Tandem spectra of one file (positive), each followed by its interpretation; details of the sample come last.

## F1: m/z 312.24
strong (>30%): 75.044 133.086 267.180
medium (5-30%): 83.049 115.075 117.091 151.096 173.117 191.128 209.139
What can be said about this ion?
By mass alone: 151.096 C6H15O4+, 83.049 C5H7O+, 75.044 C3H7O2+. Formula: undetermined. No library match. tR 208 s.

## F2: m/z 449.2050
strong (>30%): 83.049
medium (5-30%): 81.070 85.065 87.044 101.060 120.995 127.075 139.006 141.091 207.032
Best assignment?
By mass alone: 141.091 C8H13O2+, 127.075 C7H11O2+, 101.060 C5H9O2+, 87.044 C4H7O2+, 85.065 C5H9O+, 83.049 C5H7O+, 81.070 C6H9+. Formula: undetermined. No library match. tR 209 s.

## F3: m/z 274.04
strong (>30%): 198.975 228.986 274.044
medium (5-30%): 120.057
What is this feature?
Likely inorganic or metal-containing ion. tR 210 s.

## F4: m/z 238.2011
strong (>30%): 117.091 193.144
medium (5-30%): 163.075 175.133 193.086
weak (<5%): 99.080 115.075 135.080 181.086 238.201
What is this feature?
Formula: undetermined. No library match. tR 210 s.

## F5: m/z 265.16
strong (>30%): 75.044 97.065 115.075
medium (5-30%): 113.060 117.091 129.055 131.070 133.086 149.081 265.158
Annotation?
By mass alone: 133.086 C6H13O3+, 131.070 C6H11O3+, 117.091 C6H13O2+, 115.075 C6H11O2+, 75.044 C3H7O2+. Formula: undetermined. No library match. tR 212 s.

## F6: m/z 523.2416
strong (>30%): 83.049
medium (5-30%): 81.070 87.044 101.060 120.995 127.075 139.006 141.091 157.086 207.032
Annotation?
By mass alone: 157.086 C8H13O3+, 141.091 C8H13O2+, 127.075 C7H11O2+, 101.060 C5H9O2+, 87.044 C4H7O2+, 83.049 C5H7O+, 81.070 C6H9+. Formula: undetermined. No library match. tR 215 s.

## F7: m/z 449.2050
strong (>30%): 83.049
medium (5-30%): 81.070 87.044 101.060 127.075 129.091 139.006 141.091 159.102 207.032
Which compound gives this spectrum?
By mass alone: 159.102 C8H15O3+, 141.091 C8H13O2+, 129.091 C7H13O2+, 127.075 C7H11O2+, 101.060 C5H9O2+, 87.044 C4H7O2+, 83.049 C5H7O+, 81.070 C6H9+. Formula: undetermined. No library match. tR 215 s.

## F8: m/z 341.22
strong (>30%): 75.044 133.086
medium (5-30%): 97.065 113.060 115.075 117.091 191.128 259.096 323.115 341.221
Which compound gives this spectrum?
By mass alone: 133.086 C6H13O3+, 117.091 C6H13O2+, 115.075 C6H11O2+, 113.060 C6H9O2+, 97.065 C6H9O+, 75.044 C3H7O2+. Formula: undetermined. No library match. tR 219 s.

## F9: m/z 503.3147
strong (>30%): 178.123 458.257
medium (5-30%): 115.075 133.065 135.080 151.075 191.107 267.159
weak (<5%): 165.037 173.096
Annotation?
By mass alone: 135.080 C9H11O+, 115.075 C6H11O2+. Formula: undetermined. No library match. tR 219 s.

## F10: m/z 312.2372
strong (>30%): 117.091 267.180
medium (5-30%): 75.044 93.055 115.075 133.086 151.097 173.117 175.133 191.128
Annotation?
By mass alone: 151.097 C6H15O4+, 93.055 C3H9O3+, 75.044 C3H7O2+. Formula: undetermined. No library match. tR 220 s.

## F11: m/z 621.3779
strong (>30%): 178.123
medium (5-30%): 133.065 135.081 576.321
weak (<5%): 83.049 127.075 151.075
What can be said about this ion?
By mass alone: 135.081 C9H11O+. Formula: undetermined. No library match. tR 221 s.

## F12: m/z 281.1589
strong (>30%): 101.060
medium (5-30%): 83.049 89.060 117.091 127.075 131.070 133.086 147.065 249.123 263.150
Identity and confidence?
By mass alone: 147.065 C6H11O4+, 133.086 C6H13O3+, 131.070 C6H11O3+, 127.075 C7H11O2+, 117.091 C6H13O2+, 101.060 C5H9O2+, 89.060 C4H9O2+, 83.049 C5H7O+. Formula: undetermined. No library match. tR 222 s.

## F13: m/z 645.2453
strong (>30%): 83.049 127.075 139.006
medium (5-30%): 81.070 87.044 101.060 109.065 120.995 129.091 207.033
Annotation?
By mass alone: 129.091 C7H13O2+, 127.075 C7H11O2+, 109.065 C7H9O+, 101.060 C5H9O2+, 87.044 C4H7O2+, 83.049 C5H7O+, 81.070 C6H9+. Formula: undetermined. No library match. tR 224 s.

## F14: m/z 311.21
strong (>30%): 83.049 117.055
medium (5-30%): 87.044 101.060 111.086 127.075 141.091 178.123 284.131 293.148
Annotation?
By mass alone: 101.060 C5H9O2+, 87.044 C4H7O2+, 83.049 C5H7O+. Formula: undetermined. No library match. tR 225 s.

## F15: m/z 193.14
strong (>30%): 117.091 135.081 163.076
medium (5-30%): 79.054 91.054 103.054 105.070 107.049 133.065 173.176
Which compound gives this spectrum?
Formula: undetermined. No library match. tR 225 s.

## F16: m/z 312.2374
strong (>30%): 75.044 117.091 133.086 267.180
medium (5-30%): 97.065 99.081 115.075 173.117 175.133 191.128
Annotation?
By mass alone: 99.081 C6H11O+, 97.065 C6H9O+, 75.044 C3H7O2+. Formula: undetermined. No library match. tR 226 s.

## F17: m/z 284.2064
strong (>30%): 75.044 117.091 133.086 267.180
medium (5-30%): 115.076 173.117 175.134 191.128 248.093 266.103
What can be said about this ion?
By mass alone: 75.044 C3H7O2+. Formula: undetermined. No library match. tR 226 s.

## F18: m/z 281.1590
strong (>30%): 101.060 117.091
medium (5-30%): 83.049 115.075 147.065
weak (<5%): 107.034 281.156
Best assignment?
By mass alone: 147.065 C6H11O4+, 117.091 C6H13O2+, 115.075 C6H11O2+, 101.060 C5H9O2+, 83.049 C5H7O+. Formula: undetermined. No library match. tR 228 s.

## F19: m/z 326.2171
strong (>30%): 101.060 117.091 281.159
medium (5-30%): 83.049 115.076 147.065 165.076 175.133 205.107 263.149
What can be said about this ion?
By mass alone: 165.076 C6H13O5+, 117.091 C6H13O2+, 115.076 C6H11O2+, 101.060 C5H9O2+, 83.049 C5H7O+. Formula: undetermined. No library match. tR 228 s.

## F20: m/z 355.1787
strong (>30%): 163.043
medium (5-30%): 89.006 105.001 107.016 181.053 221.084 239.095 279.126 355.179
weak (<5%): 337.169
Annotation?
Formula: undetermined. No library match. tR 229 s.

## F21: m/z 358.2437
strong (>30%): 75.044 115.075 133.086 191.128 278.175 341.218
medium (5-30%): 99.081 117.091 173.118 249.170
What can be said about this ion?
By mass alone: 133.086 C6H13O3+, 117.091 C6H13O2+, 115.075 C6H11O2+, 99.081 C6H11O+, 75.044 C3H7O2+. Formula: undetermined. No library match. tR 229 s.

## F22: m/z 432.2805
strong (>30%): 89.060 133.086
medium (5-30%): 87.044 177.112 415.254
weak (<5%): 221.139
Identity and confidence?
By mass alone: 133.086 C6H13O3+, 89.060 C4H9O2+, 87.044 C4H7O2+. Formula: undetermined. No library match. tR 230 s.

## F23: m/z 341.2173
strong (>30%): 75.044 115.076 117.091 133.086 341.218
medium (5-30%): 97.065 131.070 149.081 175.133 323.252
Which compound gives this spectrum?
By mass alone: 149.081 C6H13O4+, 133.086 C6H13O3+, 131.070 C6H11O3+, 117.091 C6H13O2+, 115.076 C6H11O2+, 97.065 C6H9O+, 75.044 C3H7O2+. Formula: undetermined. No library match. tR 230 s.

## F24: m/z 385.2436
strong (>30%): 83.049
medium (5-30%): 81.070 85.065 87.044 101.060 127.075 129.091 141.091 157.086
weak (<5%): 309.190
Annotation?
By mass alone: 157.086 C8H13O3+, 141.091 C8H13O2+, 129.091 C7H13O2+, 127.075 C7H11O2+, 101.060 C5H9O2+, 87.044 C4H7O2+, 85.065 C5H9O+, 83.049 C5H7O+, 81.070 C6H9+. Formula: undetermined. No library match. tR 232 s.

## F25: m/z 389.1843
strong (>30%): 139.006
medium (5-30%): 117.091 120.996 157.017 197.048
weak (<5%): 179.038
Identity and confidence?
By mass alone: 117.091 C6H13O2+. Formula: undetermined. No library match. tR 233 s.

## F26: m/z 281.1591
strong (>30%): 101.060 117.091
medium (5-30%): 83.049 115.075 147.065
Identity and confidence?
By mass alone: 147.065 C6H11O4+, 117.091 C6H13O2+, 115.075 C6H11O2+, 101.060 C5H9O2+, 83.049 C5H7O+. Formula: undetermined. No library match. tR 234 s.

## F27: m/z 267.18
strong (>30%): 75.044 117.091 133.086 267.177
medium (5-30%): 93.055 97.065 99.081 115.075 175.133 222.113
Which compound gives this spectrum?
By mass alone: 133.086 C6H13O3+, 117.091 C6H13O2+, 93.055 C3H9O3+, 75.044 C3H7O2+. Formula: undetermined. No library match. tR 236 s.

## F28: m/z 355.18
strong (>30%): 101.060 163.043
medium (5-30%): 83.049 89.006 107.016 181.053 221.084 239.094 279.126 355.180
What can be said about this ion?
By mass alone: 101.060 C5H9O2+, 83.049 C5H7O+. Formula: undetermined. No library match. tR 236 s.

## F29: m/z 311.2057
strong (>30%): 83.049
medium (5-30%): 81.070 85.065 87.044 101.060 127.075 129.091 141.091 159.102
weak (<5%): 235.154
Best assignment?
By mass alone: 141.091 C8H13O2+, 129.091 C7H13O2+, 127.075 C7H11O2+, 101.060 C5H9O2+, 87.044 C4H7O2+, 85.065 C5H9O+, 83.049 C5H7O+, 81.070 C6H9+. Formula: undetermined. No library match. tR 237 s.

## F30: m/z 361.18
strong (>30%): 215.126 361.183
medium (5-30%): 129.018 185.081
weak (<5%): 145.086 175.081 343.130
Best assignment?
By mass alone: 145.086 C7H13O3+, 129.018 C5H5O4+. Formula: undetermined. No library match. tR 238 s.

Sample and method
Source given for the study: environmental samples
Mass spectrometer: Q Exactive
Preparation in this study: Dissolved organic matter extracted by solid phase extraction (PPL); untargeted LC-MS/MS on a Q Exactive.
Setting: coral reef incubation experiment
Material: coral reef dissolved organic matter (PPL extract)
Extract: solid phase extraction PPL
Title: Coral reef DOM - REACTOME Hawaii 2017
MassIVE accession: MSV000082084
